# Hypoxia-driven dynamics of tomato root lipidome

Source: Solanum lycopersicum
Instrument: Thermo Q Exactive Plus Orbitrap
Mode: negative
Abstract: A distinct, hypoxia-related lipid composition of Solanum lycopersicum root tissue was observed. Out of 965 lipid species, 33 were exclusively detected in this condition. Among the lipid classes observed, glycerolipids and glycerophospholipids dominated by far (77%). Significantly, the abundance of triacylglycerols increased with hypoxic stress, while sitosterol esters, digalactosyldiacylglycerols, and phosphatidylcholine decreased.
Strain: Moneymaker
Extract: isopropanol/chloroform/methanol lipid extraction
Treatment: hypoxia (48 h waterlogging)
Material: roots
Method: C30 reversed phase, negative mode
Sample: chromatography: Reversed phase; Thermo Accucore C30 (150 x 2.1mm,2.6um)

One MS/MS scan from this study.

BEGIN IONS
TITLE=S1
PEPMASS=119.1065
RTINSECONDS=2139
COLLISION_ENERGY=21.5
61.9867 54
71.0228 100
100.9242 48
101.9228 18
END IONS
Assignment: Likely inorganic or metal-containing ion. This scan alone may not settle the call. Estimated probability 0.78. The spectrum may be mixed.
